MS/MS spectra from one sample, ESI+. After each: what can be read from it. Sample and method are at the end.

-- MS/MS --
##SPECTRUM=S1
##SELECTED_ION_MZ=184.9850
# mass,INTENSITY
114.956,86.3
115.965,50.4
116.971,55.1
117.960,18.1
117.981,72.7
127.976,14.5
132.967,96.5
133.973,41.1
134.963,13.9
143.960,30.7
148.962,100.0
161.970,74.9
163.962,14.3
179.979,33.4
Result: Likely inorganic or metal-containing ion. It comes off at 10.0 min.

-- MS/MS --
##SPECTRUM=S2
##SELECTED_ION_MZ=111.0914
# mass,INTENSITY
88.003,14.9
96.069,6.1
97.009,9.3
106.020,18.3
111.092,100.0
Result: Best ion formula, uncertain: C6H11N2+. This scan alone may not settle the call. It comes off at 9.9 min.

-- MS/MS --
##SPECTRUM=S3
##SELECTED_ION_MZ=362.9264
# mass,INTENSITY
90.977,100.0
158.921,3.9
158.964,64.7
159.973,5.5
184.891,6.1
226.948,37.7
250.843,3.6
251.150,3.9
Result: Likely inorganic or metal-containing ion. It comes off at 10.0 min.

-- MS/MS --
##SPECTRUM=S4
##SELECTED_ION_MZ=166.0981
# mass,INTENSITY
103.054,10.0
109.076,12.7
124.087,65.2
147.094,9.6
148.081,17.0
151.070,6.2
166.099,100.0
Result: Best ion formula, uncertain: C8H12N3O+. It comes off at 9.9 min.
Assigned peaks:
- m/z 166.099 C8H12N3O+ precursor
- m/z 124.087 C6H10N3+ (loss of C2H2O)
- m/z 109.076 C6H9N2+ (loss of C2H3NO)
Ranked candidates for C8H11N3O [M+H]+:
- CC(=O)Nc1ccc(C)c(N)n1 (in silico) (4%)
- CC(=O)Nc1cc(C)cc(N)n1 (in silico) (3%)
- CC(=O)Nc1nc(N)ccc1C (in silico) (3%)
- something else (90%)

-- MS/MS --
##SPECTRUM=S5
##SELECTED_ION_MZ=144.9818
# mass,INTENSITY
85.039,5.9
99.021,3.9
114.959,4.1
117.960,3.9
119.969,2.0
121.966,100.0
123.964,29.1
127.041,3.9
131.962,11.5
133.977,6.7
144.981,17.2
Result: Likely inorganic or metal-containing ion. It comes off at 8.6 min.

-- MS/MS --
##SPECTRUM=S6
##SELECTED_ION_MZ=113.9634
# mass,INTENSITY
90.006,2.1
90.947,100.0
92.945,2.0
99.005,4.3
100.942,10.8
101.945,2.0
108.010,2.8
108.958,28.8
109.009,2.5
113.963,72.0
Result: Likely inorganic or metal-containing ion. It comes off at 10.1 min.

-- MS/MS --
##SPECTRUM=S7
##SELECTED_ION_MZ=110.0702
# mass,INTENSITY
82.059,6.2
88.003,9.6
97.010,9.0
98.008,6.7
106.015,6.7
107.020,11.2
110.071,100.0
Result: C5H8N3+; most likely C5H7N3 as [M+H]+. No structure assigned. It comes off at 9.9 min.

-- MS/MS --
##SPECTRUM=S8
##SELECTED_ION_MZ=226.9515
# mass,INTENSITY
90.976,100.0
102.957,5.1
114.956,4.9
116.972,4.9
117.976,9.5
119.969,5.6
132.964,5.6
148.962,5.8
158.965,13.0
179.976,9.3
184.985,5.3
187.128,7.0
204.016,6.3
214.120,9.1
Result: Likely inorganic or metal-containing ion. It comes off at 10.0 min.

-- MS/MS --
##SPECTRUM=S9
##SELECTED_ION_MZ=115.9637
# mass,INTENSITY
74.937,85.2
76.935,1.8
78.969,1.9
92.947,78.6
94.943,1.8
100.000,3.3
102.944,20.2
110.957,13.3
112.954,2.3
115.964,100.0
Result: Likely inorganic or metal-containing ion. It comes off at 10.0 min.

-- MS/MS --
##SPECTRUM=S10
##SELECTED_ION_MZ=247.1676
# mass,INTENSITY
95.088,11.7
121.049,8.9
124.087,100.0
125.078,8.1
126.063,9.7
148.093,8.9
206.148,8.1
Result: Composition C12H19N6+; not identified further. This scan alone may not settle the call. It comes off at 8.5 min.
Assigned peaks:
- m/z 124.087 C6H10N3+
- m/z 121.049 C5H5N4+

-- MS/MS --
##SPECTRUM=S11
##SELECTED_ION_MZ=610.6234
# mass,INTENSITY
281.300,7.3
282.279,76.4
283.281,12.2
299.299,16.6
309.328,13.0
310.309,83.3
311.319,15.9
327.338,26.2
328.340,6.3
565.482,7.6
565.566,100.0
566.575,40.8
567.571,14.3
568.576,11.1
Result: Best ion formula, uncertain: C38H80N3O2+. This ion alone may not settle the call. It comes off at 9.6 min.
Assigned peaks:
- m/z 568.576 C35H74N3O2+ (loss of C3H6)
- m/z 565.566 C36H73N2O2+ (loss of C2H7N)
- m/z 327.338 C20H43N2O+
- m/z 310.309 C20H40NO+
- m/z 309.328 C20H41N2+
- m/z 282.279 C18H36NO+

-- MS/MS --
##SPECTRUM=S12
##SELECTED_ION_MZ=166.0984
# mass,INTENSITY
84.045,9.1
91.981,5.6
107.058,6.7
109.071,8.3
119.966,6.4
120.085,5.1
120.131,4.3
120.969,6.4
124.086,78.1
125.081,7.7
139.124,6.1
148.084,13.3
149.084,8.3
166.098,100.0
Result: C8H12N3O+; most likely C8H11N3O as [M+H]+. No structure assigned. Class: Organonitrogen compounds. This scan alone may not settle the call. It comes off at 8.8 min.
Assigned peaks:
- m/z 166.098 C8H12N3O+ precursor
- m/z 124.086 C6H10N3+ (loss of C2H2O)
- m/z 84.045 C4H6NO+ (loss of C4H6N2)
Ranked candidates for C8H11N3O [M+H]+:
- N-(2,5-dimethylpyrimidin-4-yl)acetamide, CC(=O)Nc1nc(C)ncc1C (in silico) (7%)
- N-(2,6-dimethylpyrimidin-4-yl)acetamide, CC(=O)Nc1cc(C)nc(C)n1 (in silico) (6%)
- N-(4,6-dimethylpyrimidin-2-yl)acetamide, CC(=O)Nc1nc(C)cc(C)n1 (5%)
- something else (82%)

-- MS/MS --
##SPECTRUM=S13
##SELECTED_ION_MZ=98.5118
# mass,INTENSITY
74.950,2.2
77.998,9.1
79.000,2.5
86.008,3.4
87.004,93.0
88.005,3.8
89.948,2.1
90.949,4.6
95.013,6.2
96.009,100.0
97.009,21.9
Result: Not annotated. It comes off at 10.0 min.

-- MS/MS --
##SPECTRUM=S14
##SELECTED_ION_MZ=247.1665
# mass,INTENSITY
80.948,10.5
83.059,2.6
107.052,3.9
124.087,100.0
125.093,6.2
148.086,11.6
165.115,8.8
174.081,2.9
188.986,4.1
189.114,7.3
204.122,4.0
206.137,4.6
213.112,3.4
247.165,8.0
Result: Best ion formula, uncertain: C12H19N6+. This scan alone may not settle the call. It comes off at 9.9 min.
Assigned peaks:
- m/z 247.165 C12H19N6+ precursor
- m/z 189.114 C10H13N4+ (loss of C2H6N2)
- m/z 148.086 C8H10N3+ (loss of C4H9N3)
- m/z 124.087 C6H10N3+

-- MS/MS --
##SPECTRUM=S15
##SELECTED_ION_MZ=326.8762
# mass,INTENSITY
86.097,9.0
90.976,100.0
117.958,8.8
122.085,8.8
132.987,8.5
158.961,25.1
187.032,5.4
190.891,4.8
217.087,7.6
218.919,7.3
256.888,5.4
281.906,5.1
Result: Likely salt cluster ion: C2H6O6Cl2Na4K+. It comes off at 9.9 min.

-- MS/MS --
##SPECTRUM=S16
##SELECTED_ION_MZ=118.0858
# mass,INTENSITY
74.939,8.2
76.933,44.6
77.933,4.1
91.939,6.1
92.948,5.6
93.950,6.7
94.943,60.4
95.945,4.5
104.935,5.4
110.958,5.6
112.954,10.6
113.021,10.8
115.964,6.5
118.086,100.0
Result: Best ion formula, uncertain: C5H12NO2+. This scan alone may not settle the call. It comes off at 10.0 min.

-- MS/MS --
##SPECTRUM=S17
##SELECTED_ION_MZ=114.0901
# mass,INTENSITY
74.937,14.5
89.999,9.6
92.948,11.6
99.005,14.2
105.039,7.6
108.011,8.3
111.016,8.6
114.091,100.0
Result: Composition C6H12NO+; not identified further. This scan alone may not settle the call. It comes off at 8.7 min.

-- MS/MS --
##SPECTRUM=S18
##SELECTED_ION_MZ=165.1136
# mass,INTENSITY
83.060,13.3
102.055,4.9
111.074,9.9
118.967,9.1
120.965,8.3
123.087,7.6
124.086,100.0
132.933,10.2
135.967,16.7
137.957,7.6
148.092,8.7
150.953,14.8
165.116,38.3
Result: Best ion formula, uncertain: C8H13N4+. This scan alone may not settle the call. It comes off at 10.0 min.
Assigned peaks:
- m/z 124.086 C6H10N3+ (loss of C2H3N)
- m/z 83.060 C4H7N2+ (loss of C4H6N2)

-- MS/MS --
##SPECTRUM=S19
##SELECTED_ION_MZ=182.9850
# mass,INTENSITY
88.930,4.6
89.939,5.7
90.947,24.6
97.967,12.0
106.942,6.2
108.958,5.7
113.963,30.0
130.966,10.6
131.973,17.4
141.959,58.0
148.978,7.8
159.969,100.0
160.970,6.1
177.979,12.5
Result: Likely inorganic or metal-containing ion. It comes off at 10.1 min.

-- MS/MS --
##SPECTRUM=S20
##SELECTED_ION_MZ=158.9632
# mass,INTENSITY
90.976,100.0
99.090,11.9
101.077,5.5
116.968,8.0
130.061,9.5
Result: Likely salt cluster ion: C2H2O4Na3+. This scan alone may not settle the call. It comes off at 9.9 min.

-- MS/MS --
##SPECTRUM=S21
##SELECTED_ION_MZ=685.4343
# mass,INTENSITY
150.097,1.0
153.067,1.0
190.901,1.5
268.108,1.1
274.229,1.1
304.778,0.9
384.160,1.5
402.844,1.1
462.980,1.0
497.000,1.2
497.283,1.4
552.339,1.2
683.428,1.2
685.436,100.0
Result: Best ion formula, uncertain: C42H63NaO4P+. This ion alone may not settle the call. It comes off at 9.8 min.

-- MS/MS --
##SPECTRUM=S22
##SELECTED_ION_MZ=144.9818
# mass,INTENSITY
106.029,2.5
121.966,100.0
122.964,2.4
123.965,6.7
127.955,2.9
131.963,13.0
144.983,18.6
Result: Likely inorganic or metal-containing ion. It comes off at 9.1 min.

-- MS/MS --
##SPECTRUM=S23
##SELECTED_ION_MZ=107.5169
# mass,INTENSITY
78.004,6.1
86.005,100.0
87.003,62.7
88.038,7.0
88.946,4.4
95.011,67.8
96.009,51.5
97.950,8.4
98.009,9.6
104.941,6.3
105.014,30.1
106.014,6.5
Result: Not annotated. It comes off at 10.2 min.

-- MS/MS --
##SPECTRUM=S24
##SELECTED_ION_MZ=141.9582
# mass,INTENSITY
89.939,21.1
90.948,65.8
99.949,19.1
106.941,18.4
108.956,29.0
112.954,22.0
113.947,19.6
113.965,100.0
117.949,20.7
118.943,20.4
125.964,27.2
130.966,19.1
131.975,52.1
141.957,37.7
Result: Likely inorganic or metal-containing ion. This scan alone may not settle the call. It comes off at 10.1 min.

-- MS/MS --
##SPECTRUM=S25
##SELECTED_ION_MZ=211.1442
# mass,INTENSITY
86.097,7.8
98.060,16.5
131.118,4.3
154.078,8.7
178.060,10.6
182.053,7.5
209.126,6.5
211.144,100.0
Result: C11H19N2O2+; most likely C11H18N2O2 as [M+H]+. No structure assigned. It comes off at 8.8 min.

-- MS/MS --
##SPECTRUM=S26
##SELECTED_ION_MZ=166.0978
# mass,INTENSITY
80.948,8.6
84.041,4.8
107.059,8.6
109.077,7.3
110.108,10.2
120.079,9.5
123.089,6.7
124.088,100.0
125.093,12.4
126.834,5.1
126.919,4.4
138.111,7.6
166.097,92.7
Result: C8H12N3O+; most likely C8H11N3O as [M+H]+. No structure assigned. It comes off at 9.4 min.

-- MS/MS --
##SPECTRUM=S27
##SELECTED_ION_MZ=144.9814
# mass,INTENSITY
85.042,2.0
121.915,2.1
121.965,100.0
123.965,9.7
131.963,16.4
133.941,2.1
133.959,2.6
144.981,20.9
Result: Likely inorganic or metal-containing ion. It comes off at 9.7 min.

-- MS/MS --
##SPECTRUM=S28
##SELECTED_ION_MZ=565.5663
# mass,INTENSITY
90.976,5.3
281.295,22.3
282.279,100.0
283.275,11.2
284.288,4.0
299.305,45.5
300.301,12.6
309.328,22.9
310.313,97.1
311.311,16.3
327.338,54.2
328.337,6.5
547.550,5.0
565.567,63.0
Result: [M+H]+ of C36H72N2O2; probably N-[2-(hexadecanoylamino)ethyl]octadecanamide, CCCCCCCCCCCCCCCCCC(=O)NCCNC(=O)CCCCCCCCCCCCCCC or a near isomer. It comes off at 9.5 min.
Assigned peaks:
- m/z 565.567 C36H73N2O2+ precursor
- m/z 547.550 C36H71N2O+ (loss of H2O)
- m/z 327.338 C20H43N2O+
- m/z 310.313 C20H40NO+
- m/z 309.328 C20H41N2+
- m/z 299.305 C18H39N2O+
- m/z 283.275 C17H35N2O+
- m/z 282.279 C18H36NO+
- m/z 281.295 C18H37N2+
Ranked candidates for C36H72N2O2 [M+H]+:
- N-[2-(hexadecanoylamino)ethyl]octadecanamide, CCCCCCCCCCCCCCCCCC(=O)NCCNC(=O)CCCCCCCCCCCCCCC (72%)
- something else (28%)

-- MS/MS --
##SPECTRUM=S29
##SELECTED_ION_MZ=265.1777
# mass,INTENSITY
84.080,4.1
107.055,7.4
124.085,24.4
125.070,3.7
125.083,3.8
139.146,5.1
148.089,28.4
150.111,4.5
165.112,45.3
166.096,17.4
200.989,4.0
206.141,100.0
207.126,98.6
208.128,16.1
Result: Best ion formula, uncertain: C12H21N6O+. This ion alone may not settle the call. It comes off at 10.0 min.
Assigned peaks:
- m/z 207.126 C10H15N4O+ (loss of C2H6N2)
- m/z 166.096 C8H12N3O+ (loss of C4H9N3)
- m/z 165.112 C8H13N4+
- m/z 124.085 C6H10N3+
- m/z 84.080 C5H10N+

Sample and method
Instrument: maXis 4G
Run type: blank
Project: AMG Bloom Attack
MassIVE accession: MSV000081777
